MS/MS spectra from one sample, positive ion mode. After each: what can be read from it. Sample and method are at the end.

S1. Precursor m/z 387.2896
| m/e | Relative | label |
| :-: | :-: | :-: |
| 81.0716 | 26 |  |
| 95.0865 | 28 | C7H11+ |
| 105.0711 | 33 | C8H9+ |
| 109.1020 | 24 | C8H13+ |
| 119.0864 | 47 | C9H11+ |
| 121.1006 | 25 | C9H13+ |
| 131.0863 | 28 | C10H11+ |
| 133.1018 | 60 | C10H13+ |
| 135.1170 | 58 | C10H15+ |
| 145.1017 | 25 | C11H13+ |
| 147.1166 | 70 | C11H15+ |
| 149.1324 | 37 | C11H17+ |
| 159.1169 | 98 | C12H15+ |
| 161.1330 | 77 | C12H17+ |
| 173.1319 | 36 |  |
| 175.1117 | 24 | C12H15O+ |
| 175.1489 | 35 | C13H19+ |
| 177.1262 | 31 |  |
| 185.1321 | 28 | C14H17+ |
| 199.1481 | 28 | C15H19+ loss of C10H20O3 |
| 213.1645 | 41 | C16H21+ loss of C9H18O3 |
| 215.1795 | 30 | C16H23+ loss of C9H16O3 |
| 227.1800 | 25 | C17H23+ loss of C8H16O3 |
| 241.1965 | 24 | C18H25+ loss of C7H14O3 |
| 337.2531 | 35 | C24H33O+ loss of CH6O2 |
| 355.2605 | 27 |  |
| 369.2785 | 100 | C25H37O2+ loss of H2O |
| 370.2805 | 28 |  |
Interpretation: Likely COC(=O)CCC(C)C1CCC2C3C(O)C(O)C4CC(O)CCC4(C)C3CCC12C or a close isomer (C25H42O5, [M+H-2H2O]+). Likely class: Steroids and steroid derivatives. RT 351 s.
Structure candidates, most likely first: COC(=O)CCC(C)C1CCC2C3C(O)C(O)C4CC(O)CCC4(C)C3CCC12C as [M+H-2H2O]+ 0.23; COC(=O)CCC(C)C1CCC2C3C(O)CC4(O)CC(O)CCC4(C)C3CCC12C as [M+H-2H2O]+ 0.08; COC(=O)CCC(C)C1CCC2C3CC(=O)C4CC(O)CCC4(C)C3CCC12C as [M+H-H2O]+ 0.04; none of these 0.65

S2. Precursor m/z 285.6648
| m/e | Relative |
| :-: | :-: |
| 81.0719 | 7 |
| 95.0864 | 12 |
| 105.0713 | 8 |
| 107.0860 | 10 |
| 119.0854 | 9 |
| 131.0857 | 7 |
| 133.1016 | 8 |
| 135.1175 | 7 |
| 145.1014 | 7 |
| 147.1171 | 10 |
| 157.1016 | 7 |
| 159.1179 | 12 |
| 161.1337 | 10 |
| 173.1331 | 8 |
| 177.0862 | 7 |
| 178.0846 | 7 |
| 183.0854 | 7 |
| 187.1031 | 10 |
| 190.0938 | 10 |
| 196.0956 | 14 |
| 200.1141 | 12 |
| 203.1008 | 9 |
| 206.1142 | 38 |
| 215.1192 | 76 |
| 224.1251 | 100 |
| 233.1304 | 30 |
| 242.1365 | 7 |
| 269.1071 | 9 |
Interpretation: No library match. No confident formula. RT 320 s.

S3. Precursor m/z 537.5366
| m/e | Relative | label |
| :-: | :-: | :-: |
| 90.9778 | 5 |  |
| 129.9905 | 3 |  |
| 158.9631 | 3 |  |
| 265.9618 | 2 |  |
| 281.2964 | 13 | C18H37N2+ |
| 282.2792 | 100 | C18H36NO+ |
| 283.2831 | 26 |  |
| 299.3056 | 23 | C18H39N2O+ |
| 300.3096 | 3 |  |
| 537.5385 | 5 | C34H69N2O2+ precursor |
Interpretation: Tentatively N-[2-(hexadecanoylamino)ethyl]hexadecanamide, CCCCCCCCCCCCCCCC(=O)NCCNC(=O)CCCCCCCCCCCCCCC or a related isomer (C34H68N2O2, [M+H]+). Likely class: Fatty Acyls. RT 702 s.
Structure candidates for C34H68N2O2 [M+H]+, most likely first: N-[2-(hexadecanoylamino)ethyl]hexadecanamide, CCCCCCCCCCCCCCCC(=O)NCCNC(=O)CCCCCCCCCCCCCCC 0.68; none of these 0.32

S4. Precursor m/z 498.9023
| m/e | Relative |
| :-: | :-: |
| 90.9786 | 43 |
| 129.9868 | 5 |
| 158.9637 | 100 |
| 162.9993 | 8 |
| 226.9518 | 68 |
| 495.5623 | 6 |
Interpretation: Probably not a sample metabolite as such: salt cluster ion, C7H3O10F6Na6+. RT 694 s.

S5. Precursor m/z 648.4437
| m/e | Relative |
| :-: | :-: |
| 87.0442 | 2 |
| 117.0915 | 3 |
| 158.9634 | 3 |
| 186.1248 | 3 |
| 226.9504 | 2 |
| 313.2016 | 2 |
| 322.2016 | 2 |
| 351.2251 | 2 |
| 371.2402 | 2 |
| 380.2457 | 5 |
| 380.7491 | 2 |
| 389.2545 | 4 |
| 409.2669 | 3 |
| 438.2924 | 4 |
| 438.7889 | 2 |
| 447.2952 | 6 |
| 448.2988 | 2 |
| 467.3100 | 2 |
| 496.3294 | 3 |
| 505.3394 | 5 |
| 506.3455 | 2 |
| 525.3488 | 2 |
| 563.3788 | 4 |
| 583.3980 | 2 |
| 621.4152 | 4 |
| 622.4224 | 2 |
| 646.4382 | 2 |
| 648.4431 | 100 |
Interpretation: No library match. No confident formula. Small ions: 117.0915 C6H13O2+, 87.0442 C4H7O2+. RT 677 s.

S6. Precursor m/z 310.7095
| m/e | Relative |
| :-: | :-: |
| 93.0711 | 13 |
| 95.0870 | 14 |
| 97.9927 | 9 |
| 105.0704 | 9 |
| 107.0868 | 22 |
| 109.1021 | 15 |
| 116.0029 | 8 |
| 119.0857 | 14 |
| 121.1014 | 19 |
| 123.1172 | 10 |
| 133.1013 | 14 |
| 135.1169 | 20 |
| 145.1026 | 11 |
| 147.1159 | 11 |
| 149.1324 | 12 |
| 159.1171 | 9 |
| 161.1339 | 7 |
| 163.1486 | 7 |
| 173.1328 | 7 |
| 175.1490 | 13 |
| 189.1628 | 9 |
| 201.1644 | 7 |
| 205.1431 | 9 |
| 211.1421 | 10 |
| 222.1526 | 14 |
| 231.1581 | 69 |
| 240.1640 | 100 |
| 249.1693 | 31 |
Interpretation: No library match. No confident formula. Small ions: 105.0704 C8H9+. RT 452 s.

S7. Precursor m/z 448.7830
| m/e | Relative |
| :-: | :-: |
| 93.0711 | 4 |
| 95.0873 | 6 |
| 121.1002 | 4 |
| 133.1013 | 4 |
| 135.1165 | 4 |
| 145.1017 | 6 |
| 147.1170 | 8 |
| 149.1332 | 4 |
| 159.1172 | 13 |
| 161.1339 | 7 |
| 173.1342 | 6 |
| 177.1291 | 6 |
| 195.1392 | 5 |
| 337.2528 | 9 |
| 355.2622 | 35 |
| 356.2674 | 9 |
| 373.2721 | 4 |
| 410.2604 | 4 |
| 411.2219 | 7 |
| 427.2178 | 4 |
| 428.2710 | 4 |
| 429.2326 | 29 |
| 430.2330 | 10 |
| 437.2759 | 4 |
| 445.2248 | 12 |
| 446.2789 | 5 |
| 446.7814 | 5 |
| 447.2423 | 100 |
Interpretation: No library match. No confident formula. Small ions: 159.1172 C12H15+, 147.1170 C11H15+, 145.1017 C11H13+. RT 318 s.

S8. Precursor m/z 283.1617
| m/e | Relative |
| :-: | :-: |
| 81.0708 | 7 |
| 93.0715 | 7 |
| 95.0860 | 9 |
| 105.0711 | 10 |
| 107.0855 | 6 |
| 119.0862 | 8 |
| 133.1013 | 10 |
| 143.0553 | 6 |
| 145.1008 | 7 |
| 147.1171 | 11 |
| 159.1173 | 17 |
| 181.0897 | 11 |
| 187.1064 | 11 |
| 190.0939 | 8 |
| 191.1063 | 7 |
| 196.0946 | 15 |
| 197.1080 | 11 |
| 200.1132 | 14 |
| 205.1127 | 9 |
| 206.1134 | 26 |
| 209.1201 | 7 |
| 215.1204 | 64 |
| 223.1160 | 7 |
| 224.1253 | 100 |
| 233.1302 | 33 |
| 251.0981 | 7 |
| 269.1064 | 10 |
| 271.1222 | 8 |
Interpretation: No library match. No confident formula. Small ions: 95.0860 C7H11+. RT 317 s.

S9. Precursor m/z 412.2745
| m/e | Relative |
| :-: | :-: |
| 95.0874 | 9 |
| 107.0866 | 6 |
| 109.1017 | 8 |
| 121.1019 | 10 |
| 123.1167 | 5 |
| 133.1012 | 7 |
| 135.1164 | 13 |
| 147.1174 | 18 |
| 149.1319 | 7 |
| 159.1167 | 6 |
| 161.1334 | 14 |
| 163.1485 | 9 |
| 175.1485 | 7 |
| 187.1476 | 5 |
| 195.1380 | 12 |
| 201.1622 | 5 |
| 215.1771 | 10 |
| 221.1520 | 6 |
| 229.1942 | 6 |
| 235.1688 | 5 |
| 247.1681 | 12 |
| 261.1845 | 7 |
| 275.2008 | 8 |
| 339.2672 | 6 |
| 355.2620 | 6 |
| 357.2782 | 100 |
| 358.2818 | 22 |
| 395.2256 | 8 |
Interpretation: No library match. No confident formula. Small ions: 163.1485 C12H19+, 161.1334 C12H17+, 159.1167 C12H15+, 147.1174 C11H15+, 133.1012 C10H13+, 121.1019 C9H13+, 109.1017 C8H13+. RT 379 s.

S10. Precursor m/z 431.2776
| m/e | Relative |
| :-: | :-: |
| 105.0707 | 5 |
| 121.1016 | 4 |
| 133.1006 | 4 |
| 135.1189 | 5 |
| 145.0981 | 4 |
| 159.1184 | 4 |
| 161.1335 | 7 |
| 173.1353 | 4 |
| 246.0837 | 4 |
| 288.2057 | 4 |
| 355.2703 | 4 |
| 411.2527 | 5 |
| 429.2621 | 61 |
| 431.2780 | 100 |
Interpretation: Best ion formula, uncertain: C24H40NaO5+. RT 321 s.

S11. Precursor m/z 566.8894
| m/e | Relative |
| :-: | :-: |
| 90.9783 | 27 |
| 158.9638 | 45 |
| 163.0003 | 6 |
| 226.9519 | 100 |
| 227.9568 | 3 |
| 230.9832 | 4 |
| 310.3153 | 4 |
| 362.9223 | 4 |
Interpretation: Likely inorganic or metal-containing ion. RT 694 s.

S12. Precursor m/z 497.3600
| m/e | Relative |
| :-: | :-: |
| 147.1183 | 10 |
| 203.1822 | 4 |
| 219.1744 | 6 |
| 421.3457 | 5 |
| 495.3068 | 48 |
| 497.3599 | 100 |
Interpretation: Best ion formula, uncertain: C30H50NaO4+. A better scan would help confirm this. RT 402 s.

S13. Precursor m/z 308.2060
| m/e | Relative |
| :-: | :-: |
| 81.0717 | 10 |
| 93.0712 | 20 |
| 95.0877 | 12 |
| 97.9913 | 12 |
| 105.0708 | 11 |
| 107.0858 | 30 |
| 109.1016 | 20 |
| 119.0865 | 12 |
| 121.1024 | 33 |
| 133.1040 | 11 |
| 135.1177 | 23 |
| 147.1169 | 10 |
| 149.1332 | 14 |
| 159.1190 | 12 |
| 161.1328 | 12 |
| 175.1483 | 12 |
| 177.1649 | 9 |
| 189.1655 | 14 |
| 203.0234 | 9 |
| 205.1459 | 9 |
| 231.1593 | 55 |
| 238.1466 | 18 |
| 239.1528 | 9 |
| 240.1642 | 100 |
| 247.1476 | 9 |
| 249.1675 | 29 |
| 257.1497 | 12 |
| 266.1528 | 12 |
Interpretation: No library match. No confident formula. Small ions: 161.1328 C12H17+, 149.1332 C11H17+, 147.1169 C11H15+, 135.1177 C10H15+, 109.1016 C8H13+, 107.0858 C8H11+. RT 453 s.

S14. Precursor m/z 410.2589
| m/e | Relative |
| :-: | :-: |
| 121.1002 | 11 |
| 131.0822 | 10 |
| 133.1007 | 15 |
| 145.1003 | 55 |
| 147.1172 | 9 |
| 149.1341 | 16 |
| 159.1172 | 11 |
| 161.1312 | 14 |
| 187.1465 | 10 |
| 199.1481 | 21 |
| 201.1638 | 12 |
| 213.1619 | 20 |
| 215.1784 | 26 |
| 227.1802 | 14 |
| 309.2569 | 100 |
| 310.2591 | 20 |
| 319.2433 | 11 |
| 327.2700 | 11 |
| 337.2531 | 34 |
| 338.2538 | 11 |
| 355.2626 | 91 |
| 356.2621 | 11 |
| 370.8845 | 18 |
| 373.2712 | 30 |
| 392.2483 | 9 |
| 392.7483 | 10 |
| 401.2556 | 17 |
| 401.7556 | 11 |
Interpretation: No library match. No confident formula. Small ions: 159.1172 C12H15+, 147.1172 C11H15+, 131.0822 C5H11N2O2+. RT 361 s.

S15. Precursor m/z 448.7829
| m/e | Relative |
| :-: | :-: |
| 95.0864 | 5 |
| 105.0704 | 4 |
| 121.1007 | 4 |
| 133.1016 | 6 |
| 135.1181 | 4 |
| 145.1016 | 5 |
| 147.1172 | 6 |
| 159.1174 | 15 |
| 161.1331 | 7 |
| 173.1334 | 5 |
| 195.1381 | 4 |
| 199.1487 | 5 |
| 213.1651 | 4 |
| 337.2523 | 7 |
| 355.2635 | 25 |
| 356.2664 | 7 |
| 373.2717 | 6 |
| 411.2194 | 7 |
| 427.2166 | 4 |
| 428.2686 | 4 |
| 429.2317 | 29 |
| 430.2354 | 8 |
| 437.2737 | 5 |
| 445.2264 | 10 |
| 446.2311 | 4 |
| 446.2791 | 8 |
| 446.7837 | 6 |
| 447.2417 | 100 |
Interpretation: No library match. No confident formula. Small ions: 173.1334 C13H17+, 161.1331 C12H17+, 159.1174 C12H15+, 147.1172 C11H15+, 145.1016 C11H13+, 133.1016 C10H13+. RT 317 s.

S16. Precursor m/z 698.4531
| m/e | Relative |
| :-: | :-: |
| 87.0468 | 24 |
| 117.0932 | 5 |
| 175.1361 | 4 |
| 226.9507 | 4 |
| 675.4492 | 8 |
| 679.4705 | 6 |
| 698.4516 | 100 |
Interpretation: Likely siloxane background ion. A better scan would help confirm this. RT 580 s.

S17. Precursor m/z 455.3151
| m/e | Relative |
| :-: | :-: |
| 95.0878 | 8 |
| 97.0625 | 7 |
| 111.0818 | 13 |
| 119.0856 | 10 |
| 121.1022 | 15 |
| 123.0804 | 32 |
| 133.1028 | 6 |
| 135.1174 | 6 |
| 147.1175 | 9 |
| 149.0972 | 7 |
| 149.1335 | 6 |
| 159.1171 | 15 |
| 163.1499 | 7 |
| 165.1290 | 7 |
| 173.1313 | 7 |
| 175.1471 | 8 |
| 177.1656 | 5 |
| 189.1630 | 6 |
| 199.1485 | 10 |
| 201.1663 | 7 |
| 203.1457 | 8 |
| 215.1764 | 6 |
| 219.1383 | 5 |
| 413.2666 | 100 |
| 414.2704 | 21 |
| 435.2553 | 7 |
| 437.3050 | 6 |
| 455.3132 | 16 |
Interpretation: The ion is C29H43O4+. A better scan would help confirm this. RT 364 s.

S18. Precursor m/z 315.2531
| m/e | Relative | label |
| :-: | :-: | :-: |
| 67.0554 | 26 | C5H7+ |
| 79.0553 | 22 | C6H7+ |
| 81.0718 | 100 |  |
| 83.0882 | 18 |  |
| 93.0703 | 49 | C7H9+ |
| 95.0866 | 96 | C7H11+ |
| 105.0711 | 30 | C8H9+ |
| 107.0862 | 55 | C8H11+ |
| 109.1019 | 89 | C8H13+ |
| 119.0859 | 56 | C9H11+ loss of C9H24O4 |
| 121.1017 | 55 | C9H13+ loss of C9H22O4 |
| 123.1172 | 27 | C9H15+ loss of C9H20O4 |
| 131.0858 | 33 | C10H11+ loss of C8H24O4 |
| 133.1010 | 34 | C10H13+ loss of C8H22O4 |
| 135.1162 | 29 | C10H15+ loss of C8H20O4 |
| 145.1024 | 18 | C11H13+ loss of C7H22O4 |
| 147.1178 | 43 | C11H15+ loss of C7H20O4 |
| 149.1308 | 20 |  |
| 155.1068 | 24 | C9H15O2+ loss of C9H20O2 |
| 159.1175 | 23 | C12H15+ loss of C6H20O4 |
| 161.1334 | 37 | C12H17+ loss of C6H18O4 |
| 173.1321 | 25 | C13H17+ loss of C5H18O4 |
| 175.1493 | 16 |  |
| 206.1165 | 17 |  |
| 231.1300 | 19 |  |
| 240.1396 | 27 |  |
| 261.2219 | 37 | C18H29O+ loss of 3 H2O |
| 279.2327 | 25 | C18H31O2+ loss of 2 H2O |
Interpretation: C18H35O4+; most likely C18H34O4 as [M+H]+. No structure assigned. RT 354 s.
Structure candidates for C18H34O4 [M+H]+, most likely first: 18-hydroxy-(9,10)-epoxy-octadecanoate, O=C(O)CCCCCCCC1OC1CCCCCCCCO 0.11; none of these 0.89

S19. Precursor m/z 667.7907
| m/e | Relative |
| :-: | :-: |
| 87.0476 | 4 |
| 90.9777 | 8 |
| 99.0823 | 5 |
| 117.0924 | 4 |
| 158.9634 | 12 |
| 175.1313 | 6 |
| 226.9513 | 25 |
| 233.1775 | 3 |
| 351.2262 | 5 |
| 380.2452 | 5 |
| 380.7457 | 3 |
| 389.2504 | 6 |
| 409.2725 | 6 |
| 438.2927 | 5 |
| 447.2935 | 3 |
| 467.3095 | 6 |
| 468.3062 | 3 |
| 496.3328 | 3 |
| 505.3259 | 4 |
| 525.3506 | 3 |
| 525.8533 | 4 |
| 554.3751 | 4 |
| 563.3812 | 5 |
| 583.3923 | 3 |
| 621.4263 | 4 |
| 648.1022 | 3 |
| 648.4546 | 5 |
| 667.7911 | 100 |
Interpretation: Likely inorganic or metal-containing ion. A better scan would help confirm this. RT 689 s.

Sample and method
Organism: Mus musculus
Mass spectrometer: maXis
Preparation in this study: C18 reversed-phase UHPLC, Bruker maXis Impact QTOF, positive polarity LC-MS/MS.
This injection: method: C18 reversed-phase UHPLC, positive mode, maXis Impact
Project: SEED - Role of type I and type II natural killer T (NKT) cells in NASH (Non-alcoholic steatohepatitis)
